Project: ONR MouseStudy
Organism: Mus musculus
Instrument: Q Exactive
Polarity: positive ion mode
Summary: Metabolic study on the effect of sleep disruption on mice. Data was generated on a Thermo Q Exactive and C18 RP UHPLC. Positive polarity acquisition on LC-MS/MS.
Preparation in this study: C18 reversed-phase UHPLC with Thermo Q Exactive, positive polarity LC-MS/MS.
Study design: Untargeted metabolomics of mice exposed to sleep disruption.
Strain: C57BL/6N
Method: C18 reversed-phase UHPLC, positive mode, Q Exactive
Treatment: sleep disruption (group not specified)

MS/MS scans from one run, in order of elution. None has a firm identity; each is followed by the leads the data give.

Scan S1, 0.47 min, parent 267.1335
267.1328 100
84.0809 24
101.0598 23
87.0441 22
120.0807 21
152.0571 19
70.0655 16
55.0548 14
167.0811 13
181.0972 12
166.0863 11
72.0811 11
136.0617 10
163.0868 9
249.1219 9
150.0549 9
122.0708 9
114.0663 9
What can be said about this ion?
Tentative composition C13H19N2O4+. Another ion of the same compound would help confirm this. (p = 0.86).
Peak formulas, by exact mass: 267.1328 = precursor; 249.1219 = C13H17N2O3+ (H2O lost); 181.0972 = C9H13N2O2+ (C4H6O2 lost); 167.0811 = C8H11N2O2+ (C5H8O2 lost); 166.0863 = C9H12NO2+ (C4H7NO2 lost); 163.0868 = C9H11N2O+ (C4H8O3 lost); 152.0571 = C7H8N2O2+•; 150.0549 = C8H8NO2+ (C5H11NO2 lost); 120.0807 = C8H10N+ (C5H9NO4 lost); 101.0598 = C5H9O2+ (C8H10N2O2 lost); 87.0441 = C4H7O2+ (C9H12N2O2 lost); 84.0809 = C5H10N+ (C8H9NO4 lost); 72.0811 = C4H10N+ (C9H9NO4 lost); 70.0655 = C4H8N+ (C9H11NO4 lost); 55.0548 = C4H7+

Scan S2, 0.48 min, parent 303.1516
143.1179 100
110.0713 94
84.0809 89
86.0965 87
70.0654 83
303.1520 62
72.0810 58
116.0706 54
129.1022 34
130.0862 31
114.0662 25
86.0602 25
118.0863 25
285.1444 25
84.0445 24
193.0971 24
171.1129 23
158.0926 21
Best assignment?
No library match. No confident formula. Fragments with one fitting formula: 118.0863 C5H12NO2+, 116.0706 C5H10NO2+, 86.0965 C5H12N+, 86.0602 C4H8NO+, 84.0809 C5H10N+, 84.0445 C4H6NO+, 72.0810 C4H10N+, 70.0654 C4H8N+.

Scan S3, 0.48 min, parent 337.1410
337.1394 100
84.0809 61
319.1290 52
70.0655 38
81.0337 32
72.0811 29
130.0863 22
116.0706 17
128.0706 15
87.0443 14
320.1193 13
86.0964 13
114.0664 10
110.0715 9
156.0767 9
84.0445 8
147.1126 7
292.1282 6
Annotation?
Tentative composition C16H21N2O6+. This scan alone may not settle the call. (p = 0.60).
Peak formulas, by exact mass: 337.1394 = precursor; 319.1290 = C16H19N2O5+ (H2O lost); 147.1126 = C6H15N2O2+ (C10H6O4 lost); 130.0863 = C6H12NO2+; 128.0706 = C6H10NO2+; 116.0706 = C5H10NO2+; 87.0443 = C4H7O2+; 86.0964 = C5H12N+; 84.0809 = C5H10N+; 84.0445 = C4H6NO+; 81.0337 = C5H5O+; 72.0811 = C4H10N+; 70.0655 = C4H8N+

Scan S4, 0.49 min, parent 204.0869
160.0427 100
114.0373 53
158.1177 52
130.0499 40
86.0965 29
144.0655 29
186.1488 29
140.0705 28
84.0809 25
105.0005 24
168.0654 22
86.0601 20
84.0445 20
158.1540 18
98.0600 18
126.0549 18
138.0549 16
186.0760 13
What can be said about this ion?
C8H14NO5+; most likely C8H13NO5 as [M+H]+. No structure assigned. (p = 0.88).
Peak formulas, by exact mass: 186.0760 = C8H12NO4+ (H2O lost); 168.0654 = C8H10NO3+ (2 H2O lost); 144.0655 = C6H10NO3+ (C2H4O2 lost); 140.0705 = C7H10NO2+ (CH2O2 + H2O lost); 138.0549 = C7H8NO2+ (CH6O3 lost); 130.0499 = C5H8NO3+ (C3H6O2 lost); 126.0549 = C6H8NO2+ (C2H6O3 lost); 98.0600 = C5H8NO+ (C3H6O4 lost); 86.0965 = C5H12N+ (C3H2O5 lost); 86.0601 = C4H8NO+ (C4H6O4 lost); 84.0809 = C5H10N+ (C3H4O5 lost); 84.0445 = C4H6NO+ (C4H8O4 lost)

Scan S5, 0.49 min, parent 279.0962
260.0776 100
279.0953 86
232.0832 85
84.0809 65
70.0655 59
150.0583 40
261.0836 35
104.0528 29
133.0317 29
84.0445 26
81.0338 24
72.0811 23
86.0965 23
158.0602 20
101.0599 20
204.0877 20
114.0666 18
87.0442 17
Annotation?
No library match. Candidate ion formulas, none certain: C13H15N2O5+, score 0.72. The first would be C13H14N2O5 as [M+H]+. If C13H15N2O5+: main product ions: 158.0602 C10H8NO+, 101.0599 C5H9O2+, 87.0442 C4H7O2+, 84.0809 C5H10N+, 84.0445 C4H6NO+, 81.0338 C5H5O+, 72.0811 C4H10N+, 70.0655 C4H8N+.

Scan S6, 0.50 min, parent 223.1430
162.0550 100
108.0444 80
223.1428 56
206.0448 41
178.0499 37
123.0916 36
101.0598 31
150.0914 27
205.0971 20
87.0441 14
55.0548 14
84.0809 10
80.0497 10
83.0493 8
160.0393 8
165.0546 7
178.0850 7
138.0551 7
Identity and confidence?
Tentative composition C12H19N2O2+. This scan alone may not settle the call. (p = 0.78).
Peak formulas, by exact mass: 223.1428 = precursor; 150.0914 = C9H12NO+ (C3H7NO lost); 138.0551 = C7H8NO2+ (C5H11N lost); 123.0916 = C7H11N2+ (C5H8O2 lost); 108.0444 = C6H6NO+ (C6H13NO lost); 101.0598 = C5H9O2+ (C7H10N2 lost); 87.0441 = C4H7O2+ (C8H12N2 lost); 84.0809 = C5H10N+ (C7H9NO2 lost); 83.0493 = C5H7O+ (C7H12N2O lost); 80.0497 = C5H6N+ (C7H13NO2 lost); 55.0548 = C4H7+ (C8H12N2O2 lost)

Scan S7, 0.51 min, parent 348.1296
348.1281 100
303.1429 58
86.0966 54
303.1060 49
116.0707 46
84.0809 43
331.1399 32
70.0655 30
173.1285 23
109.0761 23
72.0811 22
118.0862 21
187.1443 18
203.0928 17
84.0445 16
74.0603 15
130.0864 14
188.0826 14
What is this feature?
Tentative composition C14H22NO9+. This scan alone may not settle the call. (p = 0.84).
Peak formulas, by exact mass: 348.1281 = precursor; 303.1060 = C13H19O8+ (CH3NO lost); 203.0928 = C9H15O5+ (C5H7NO4 lost); 188.0826 = C12H12O2+•

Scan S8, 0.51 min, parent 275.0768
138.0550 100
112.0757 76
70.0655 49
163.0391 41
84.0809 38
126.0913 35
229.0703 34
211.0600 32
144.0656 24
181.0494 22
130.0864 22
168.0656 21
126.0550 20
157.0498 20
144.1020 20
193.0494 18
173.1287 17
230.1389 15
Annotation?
Tentative composition C10H12N4NaO4+. This scan alone may not settle the call. (p = 0.69).
Peak formulas, by exact mass: 229.0703 = C9H10N4NaO2+ (CH2O2 lost); 211.0600 = C9H8N4NaO+ (CH2O2 + H2O lost); 168.0656 = C8H10NO3+ (C2H2N3NaO lost); 157.0498 = C7H9O4+ (C3H3N4Na lost); 144.0656 = C6H10NO3+ (C4H2N3NaO lost); 138.0550 = C7H8NO2+ (C3H4N3NaO2 lost); 126.0913 = C7H12NO+ (C3N3NaO3 lost); 126.0550 = C6H8NO2+ (C4H4N3NaO2 lost); 112.0757 = C6H10NO+ (C4H2N3NaO3 lost); 84.0809 = C5H10N+ (C5H2N3NaO4 lost); 70.0655 = C4H8N+
Chance of each structure for C10H12N4O4 [M+Na]+: Deoxyinosine, O=c1[nH]cnc2c1ncn2C1CC(O)C(CO)O1 0.18; none of these 0.82

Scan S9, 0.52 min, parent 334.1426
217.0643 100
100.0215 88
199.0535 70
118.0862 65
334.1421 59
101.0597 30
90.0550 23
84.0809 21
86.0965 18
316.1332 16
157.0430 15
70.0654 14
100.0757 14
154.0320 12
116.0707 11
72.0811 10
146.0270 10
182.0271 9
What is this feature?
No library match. Candidate ion formulas, none certain: C13H24N3O5S+, score 0.47. Precursor loses H2O to 316.1332. Fragments with one fitting formula: 118.0862 C5H12NO2+, 116.0707 C5H10NO2+, 90.0550 C3H8NO2+, 86.0965 C5H12N+, 84.0809 C5H10N+, 72.0811 C4H10N+, 70.0654 C4H8N+.

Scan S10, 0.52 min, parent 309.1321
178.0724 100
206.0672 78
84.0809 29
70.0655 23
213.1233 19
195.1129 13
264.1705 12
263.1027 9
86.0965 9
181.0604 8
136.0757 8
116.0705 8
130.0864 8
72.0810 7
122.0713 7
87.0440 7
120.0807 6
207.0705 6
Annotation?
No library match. No confident formula. Fragments with one fitting formula: 120.0807 C8H10N+, 116.0705 C5H10NO2+, 87.0440 C4H7O2+, 86.0965 C5H12N+, 84.0809 C5H10N+, 72.0810 C4H10N+, 70.0655 C4H8N+.

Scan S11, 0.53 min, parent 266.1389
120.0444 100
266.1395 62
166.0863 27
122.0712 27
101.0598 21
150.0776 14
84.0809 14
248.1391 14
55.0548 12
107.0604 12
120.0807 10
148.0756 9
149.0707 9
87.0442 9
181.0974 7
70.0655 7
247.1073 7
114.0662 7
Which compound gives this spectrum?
Tentative composition C14H20NO4+. The call may need more than this one scan. (p = 0.71).
Peak formulas, by exact mass: 266.1395 = precursor; 166.0863 = C9H12NO2+ (C5H8O2 lost); 148.0756 = C9H10NO+ (C5H10O3 lost); 120.0807 = C8H10N+ (C6H10O4 lost); 120.0444 = C7H6NO+ (C7H14O3 lost); 101.0598 = C5H9O2+ (C9H11NO2 lost); 87.0442 = C4H7O2+ (C10H13NO2 lost); 84.0809 = C5H10N+ (C9H10O4 lost); 70.0655 = C4H8N+ (C10H12O4 lost); 55.0548 = C4H7+

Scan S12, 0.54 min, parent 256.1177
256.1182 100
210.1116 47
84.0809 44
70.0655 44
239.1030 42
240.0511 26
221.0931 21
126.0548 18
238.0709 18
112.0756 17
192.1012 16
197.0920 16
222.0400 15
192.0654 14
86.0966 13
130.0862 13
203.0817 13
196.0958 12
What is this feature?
Tentative composition C12H18NO5+. This scan alone may not settle the call. (p = 0.80).
Peak formulas, by exact mass: 256.1182 = precursor; 210.1116 = C11H16NO3+ (CH2O2 lost); 196.0958 = C10H14NO3+ (C2H4O2 lost); 192.1012 = C11H14NO2+ (CH2O2 + H2O lost); 192.0654 = C10H10NO3+ (C2H8O2 lost); 130.0862 = C6H12NO2+ (C6H6O3 lost); 126.0548 = C6H8NO2+ (C6H10O3 lost); 112.0756 = C6H10NO+ (C6H8O4 lost); 86.0966 = C5H12N+ (C7H6O5 lost); 84.0809 = C5H10N+ (C7H8O5 lost); 70.0655 = C4H8N+ (C8H10O5 lost)

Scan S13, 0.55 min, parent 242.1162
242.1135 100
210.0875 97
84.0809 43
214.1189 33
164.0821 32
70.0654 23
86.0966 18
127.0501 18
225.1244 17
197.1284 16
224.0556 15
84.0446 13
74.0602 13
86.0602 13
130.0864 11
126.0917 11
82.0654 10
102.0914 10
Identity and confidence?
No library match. No confident formula. Fragments with one fitting formula: 126.0917 C7H12NO+, 86.0966 C5H12N+, 86.0602 C4H8NO+, 84.0809 C5H10N+, 84.0446 C4H6NO+, 82.0654 C5H8N+, 74.0602 C3H8NO+, 70.0654 C4H8N+.

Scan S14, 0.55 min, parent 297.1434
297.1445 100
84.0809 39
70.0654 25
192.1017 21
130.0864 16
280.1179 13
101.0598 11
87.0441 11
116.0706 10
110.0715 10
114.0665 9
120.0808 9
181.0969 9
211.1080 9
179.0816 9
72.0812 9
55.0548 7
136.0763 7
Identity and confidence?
Tentative composition C14H21N2O5+. (p = 0.53).
Peak formulas, by exact mass: 297.1445 = precursor; 280.1179 = C14H18NO5+ (NH3 lost); 211.1080 = C10H15N2O3+ (C4H6O2 lost); 192.1017 = C11H14NO2+ (C3H7NO3 lost); 181.0969 = C9H13N2O2+ (C5H8O3 lost); 179.0816 = C9H11N2O2+ (C5H10O3 lost); 136.0763 = C8H10NO+ (C6H11NO4 lost); 130.0864 = C6H12NO2+ (C8H9NO3 lost); 120.0808 = C8H10N+ (C6H11NO5 lost); 116.0706 = C5H10NO2+ (C9H11NO3 lost); 101.0598 = C5H9O2+ (C9H12N2O3 lost); 87.0441 = C4H7O2+; 84.0809 = C5H10N+; 72.0812 = C4H10N+; 70.0654 = C4H8N+; 55.0548 = C4H7+

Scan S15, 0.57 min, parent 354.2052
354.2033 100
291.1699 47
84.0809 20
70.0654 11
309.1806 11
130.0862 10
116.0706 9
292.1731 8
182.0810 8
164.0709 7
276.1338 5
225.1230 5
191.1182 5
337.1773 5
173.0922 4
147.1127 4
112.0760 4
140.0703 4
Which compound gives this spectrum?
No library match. No confident formula. Fragments with one fitting formula: 147.1127 C6H15N2O2+, 116.0706 C5H10NO2+, 112.0760 C6H10NO+, 84.0809 C5H10N+, 70.0654 C4H8N+.
